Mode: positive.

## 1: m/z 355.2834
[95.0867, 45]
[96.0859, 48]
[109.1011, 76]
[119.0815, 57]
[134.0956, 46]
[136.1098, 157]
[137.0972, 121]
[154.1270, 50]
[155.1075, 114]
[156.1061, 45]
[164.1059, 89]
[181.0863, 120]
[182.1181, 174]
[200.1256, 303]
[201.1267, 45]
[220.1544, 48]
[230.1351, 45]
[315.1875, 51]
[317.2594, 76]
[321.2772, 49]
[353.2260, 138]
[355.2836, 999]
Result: Tentative composition C21H39O4+. A better scan would help confirm this. Eluted at 307 s.

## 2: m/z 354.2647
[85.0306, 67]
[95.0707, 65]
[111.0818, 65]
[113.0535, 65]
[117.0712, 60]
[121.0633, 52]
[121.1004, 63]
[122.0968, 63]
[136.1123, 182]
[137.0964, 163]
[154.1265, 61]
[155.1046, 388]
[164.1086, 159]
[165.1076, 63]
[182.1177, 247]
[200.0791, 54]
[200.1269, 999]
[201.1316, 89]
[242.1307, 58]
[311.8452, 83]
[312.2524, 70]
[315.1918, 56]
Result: Ion formula C20H36NO4+; adduct and structure open. A better scan would help confirm this. Eluted at 309 s.

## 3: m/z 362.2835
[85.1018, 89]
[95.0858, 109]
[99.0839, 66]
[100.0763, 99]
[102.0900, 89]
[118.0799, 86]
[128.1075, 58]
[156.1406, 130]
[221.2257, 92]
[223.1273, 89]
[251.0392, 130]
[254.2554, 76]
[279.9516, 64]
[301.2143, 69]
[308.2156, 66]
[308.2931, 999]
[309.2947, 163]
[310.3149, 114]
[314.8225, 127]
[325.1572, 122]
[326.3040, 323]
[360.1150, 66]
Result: Formula: undetermined. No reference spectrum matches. Eluted at 313 s.

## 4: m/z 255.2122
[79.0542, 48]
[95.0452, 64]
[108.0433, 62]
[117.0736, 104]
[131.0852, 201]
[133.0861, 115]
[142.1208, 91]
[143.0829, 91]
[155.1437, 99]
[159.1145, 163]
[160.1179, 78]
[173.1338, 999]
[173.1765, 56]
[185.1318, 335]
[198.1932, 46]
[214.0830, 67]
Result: Formula: undetermined. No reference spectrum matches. Eluted at 316 s.

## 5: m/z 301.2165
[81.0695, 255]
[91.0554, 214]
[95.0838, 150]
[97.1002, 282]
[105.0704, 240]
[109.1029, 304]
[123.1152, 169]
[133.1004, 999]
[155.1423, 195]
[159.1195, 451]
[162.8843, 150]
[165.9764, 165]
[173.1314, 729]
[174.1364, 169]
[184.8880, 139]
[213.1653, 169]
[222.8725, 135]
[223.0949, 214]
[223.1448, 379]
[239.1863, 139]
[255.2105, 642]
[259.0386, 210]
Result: Neutral losses: CH2O2 to 255.2105. Fragment formulas: 173.1314 C13H17+, 133.1004 C10H13+. Ion formula C20H29O2+; adduct and structure open. Eluted at 317 s.

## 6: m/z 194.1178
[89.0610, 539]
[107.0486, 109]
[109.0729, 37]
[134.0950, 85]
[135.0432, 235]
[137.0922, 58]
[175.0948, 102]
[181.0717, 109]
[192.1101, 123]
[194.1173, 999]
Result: Neutral losses: C3H9N to 135.0432. Tentative composition C11H16NO2+. A better scan would help confirm this. Eluted at 321 s.

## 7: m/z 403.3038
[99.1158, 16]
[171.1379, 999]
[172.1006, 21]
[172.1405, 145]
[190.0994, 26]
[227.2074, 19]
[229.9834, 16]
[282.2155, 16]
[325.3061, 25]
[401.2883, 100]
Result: Tentatively Triethylene glycol bis(2-ethylhexanoate), CCCCC(CC)C(=O)OCCOCCOCCOC(=O)C(CC)CCCC or a related isomer (C22H42O6, [M+H]+). Eluted at 347 s.
Structure candidates for C22H42O6 [M+H]+, most likely first: Triethylene glycol bis(2-ethylhexanoate), CCCCC(CC)C(=O)OCCOCCOCCOC(=O)C(CC)CCCC: 0.17 | CCCCC(CC)C(=O)OC(C)OCCOC(C)OC(=O)C(CC)CCCC: 0.05 | CCCC(CCC)C(=O)OCCOCCOCCOC(=O)C(CCC)CCC (in silico): 0.03 | not listed: 0.75

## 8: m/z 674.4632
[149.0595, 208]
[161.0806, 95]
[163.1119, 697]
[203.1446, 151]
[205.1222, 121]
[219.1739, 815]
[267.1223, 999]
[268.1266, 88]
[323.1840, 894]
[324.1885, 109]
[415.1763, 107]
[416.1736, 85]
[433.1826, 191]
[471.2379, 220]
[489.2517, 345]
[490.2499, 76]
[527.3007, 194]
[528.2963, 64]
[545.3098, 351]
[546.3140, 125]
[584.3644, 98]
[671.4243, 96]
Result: Tentatively CC(C)(C)c1cc(CCC(=O)OCC(CO)(CO)COC(=O)CCc2cc(C(C)(C)C)c(O)c(C(C)(C)C)c2)cc(C(C)(C)C)c1O or a related isomer (C39H60O8, [M+NH4]+). Class: Benzene and substituted derivatives. Eluted at 357 s.
Structure candidates for C39H60O8 [M+NH4]+, most likely first: CC(C)(C)c1cc(CCC(=O)OCC(CO)(CO)COC(=O)CCc2cc(C(C)(C)C)c(O)c(C(C)(C)C)c2)cc(C(C)(C)C)c1O: 0.43 | not listed: 0.57

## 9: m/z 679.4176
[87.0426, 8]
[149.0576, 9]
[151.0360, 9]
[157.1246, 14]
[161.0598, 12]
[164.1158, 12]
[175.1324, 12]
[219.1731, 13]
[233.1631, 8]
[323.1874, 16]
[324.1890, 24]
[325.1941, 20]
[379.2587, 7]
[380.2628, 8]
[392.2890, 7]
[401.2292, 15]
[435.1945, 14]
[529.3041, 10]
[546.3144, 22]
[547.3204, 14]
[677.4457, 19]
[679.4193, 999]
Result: [M+Na]+ of C39H60O8; best candidate, uncertain: CC(C)(C)c1cc(CCC(=O)OCC(CO)(CO)COC(=O)CCc2cc(C(C)(C)C)c(O)c(C(C)(C)C)c2)cc(C(C)(C)C)c1O. Class: Benzene and substituted derivatives. Another ion of the same compound would help confirm this. Eluted at 358 s.

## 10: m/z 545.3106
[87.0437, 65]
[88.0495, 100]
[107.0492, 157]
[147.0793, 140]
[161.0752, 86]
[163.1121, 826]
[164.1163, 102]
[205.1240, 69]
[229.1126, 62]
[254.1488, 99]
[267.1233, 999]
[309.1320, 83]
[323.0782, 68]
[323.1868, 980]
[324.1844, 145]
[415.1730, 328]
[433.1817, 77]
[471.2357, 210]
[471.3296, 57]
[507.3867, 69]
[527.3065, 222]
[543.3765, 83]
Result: Main product ions: 323.1868 C18H27O5+, 267.1233 C14H19O5+. [M+H]+ of C31H44O8; best candidate, uncertain: CC(C)(C)c1cc(CCC(=O)OCC(CO)(CO)COC(=O)CCc2ccc(O)c(C(C)(C)C)c2)ccc1O. Class: Benzene and substituted derivatives. Eluted at 358 s.
Structure candidates for C31H44O8 [M+H]+, most likely first: CC(C)(C)c1cc(CCC(=O)OCC(CO)(CO)COC(=O)CCc2ccc(O)c(C(C)(C)C)c2)ccc1O: 0.68 | not listed: 0.32

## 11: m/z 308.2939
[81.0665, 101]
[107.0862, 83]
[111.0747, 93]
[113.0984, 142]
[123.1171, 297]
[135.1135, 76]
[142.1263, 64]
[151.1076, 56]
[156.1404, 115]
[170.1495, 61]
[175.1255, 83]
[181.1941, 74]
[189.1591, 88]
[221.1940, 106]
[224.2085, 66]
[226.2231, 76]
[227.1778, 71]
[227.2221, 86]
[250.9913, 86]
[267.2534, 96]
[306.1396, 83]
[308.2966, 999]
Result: Tentative composition C20H38NO+. A better scan would help confirm this. Eluted at 371 s.

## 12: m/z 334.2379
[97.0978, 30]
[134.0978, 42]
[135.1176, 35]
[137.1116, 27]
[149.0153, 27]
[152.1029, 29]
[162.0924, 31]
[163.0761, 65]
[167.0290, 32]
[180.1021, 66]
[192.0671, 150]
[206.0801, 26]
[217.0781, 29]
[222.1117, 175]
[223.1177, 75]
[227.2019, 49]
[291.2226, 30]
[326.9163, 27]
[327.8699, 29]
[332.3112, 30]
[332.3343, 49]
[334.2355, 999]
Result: Tentative composition C20H32NO3+. A better scan would help confirm this. Eluted at 374 s.

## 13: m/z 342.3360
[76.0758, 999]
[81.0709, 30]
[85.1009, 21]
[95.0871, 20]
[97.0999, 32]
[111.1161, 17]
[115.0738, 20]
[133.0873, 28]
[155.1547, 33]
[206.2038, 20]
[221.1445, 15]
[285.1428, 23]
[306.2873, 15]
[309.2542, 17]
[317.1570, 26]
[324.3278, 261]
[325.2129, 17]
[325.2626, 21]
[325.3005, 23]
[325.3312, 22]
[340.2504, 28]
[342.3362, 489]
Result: Likely formula C21H43NO2 ([M+H]+, ion C21H44NO2+). A better scan would help confirm this. Eluted at 378 s.

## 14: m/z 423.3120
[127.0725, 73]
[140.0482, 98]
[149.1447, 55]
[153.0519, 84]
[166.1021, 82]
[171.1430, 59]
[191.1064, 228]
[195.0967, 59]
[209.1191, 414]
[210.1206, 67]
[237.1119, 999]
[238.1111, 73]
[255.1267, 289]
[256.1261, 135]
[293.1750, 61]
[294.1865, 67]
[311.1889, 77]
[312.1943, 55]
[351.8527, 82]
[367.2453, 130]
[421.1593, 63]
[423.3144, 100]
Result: Tentative composition C25H43O5+. Eluted at 378 s.

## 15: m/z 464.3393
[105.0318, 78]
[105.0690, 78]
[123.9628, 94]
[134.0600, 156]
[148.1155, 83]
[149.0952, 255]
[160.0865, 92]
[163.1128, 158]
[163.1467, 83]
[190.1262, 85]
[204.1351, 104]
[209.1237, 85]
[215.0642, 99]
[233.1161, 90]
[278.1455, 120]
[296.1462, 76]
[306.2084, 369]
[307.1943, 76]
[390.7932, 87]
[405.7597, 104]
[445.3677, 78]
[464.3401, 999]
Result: Formula: undetermined. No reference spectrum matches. Eluted at 385 s.

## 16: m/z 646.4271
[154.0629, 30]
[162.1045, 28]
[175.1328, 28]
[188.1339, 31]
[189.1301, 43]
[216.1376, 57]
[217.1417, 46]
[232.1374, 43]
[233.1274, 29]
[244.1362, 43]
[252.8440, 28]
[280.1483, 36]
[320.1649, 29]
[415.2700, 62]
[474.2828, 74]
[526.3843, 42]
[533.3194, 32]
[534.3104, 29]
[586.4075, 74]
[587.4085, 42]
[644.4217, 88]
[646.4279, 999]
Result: Neutral losses: C2H4O2 to 586.4075. Formula: undetermined. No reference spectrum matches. Eluted at 406 s.

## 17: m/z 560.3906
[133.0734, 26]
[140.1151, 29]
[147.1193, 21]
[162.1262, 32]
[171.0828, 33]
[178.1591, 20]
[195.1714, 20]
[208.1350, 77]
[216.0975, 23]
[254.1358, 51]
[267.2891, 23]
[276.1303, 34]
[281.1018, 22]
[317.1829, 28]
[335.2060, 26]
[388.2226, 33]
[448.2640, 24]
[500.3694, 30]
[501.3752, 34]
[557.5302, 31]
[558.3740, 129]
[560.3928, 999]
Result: Neutral losses: C2H4O2 to 500.3694. Formula: undetermined. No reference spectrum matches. Eluted at 413 s.

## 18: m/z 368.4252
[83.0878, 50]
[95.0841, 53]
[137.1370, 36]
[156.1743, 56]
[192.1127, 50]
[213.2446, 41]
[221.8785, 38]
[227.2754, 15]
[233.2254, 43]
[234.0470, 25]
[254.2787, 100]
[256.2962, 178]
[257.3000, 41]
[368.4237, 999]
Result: Likely formula C25H54N ([M]+, ion C25H54N+). Eluted at 419 s.

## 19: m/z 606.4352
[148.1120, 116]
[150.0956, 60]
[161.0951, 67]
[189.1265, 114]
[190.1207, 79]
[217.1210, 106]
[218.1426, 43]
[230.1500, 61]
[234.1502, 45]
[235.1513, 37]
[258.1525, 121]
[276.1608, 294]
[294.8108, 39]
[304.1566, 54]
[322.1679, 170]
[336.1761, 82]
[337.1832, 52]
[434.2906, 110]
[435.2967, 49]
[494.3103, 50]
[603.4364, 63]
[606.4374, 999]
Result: Tentative composition C35H60NO7+. A better scan would help confirm this. Eluted at 424 s.

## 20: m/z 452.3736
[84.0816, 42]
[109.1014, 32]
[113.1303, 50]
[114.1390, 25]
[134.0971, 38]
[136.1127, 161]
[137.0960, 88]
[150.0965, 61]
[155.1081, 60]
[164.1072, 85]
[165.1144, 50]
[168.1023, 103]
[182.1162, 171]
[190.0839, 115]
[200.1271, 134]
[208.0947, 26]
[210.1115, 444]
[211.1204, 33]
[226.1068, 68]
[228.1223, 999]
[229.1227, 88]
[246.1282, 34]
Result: Tentative composition C27H50NO4+. Class: Fatty Acyls. A better scan would help confirm this. Eluted at 425 s.

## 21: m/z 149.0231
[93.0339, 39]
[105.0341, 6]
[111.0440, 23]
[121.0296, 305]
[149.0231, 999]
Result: Tentative composition C8H5O3+. A better scan would help confirm this. Eluted at 440 s.

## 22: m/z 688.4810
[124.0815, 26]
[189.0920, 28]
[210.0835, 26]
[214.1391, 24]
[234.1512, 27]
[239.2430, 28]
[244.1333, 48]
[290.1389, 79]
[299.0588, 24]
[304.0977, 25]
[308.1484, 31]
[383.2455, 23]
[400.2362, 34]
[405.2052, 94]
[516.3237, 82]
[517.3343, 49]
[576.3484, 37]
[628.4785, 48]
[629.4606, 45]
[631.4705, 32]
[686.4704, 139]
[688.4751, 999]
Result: Formula: undetermined. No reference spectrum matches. Eluted at 445 s.

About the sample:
Mass spectrometer: maXis
Study design: Fecal swab extracts from citizen-science participants were profiled by untargeted LC-MS/MS. The design compares people who reported no antibiotic use in the past year with those who used antibiotics recently.
Sample metadata: method: RP C18 LC-MS/MS positive, maXis qTOF; run type: blank
Dataset: AMG 500 antibiotics 09222016
MassIVE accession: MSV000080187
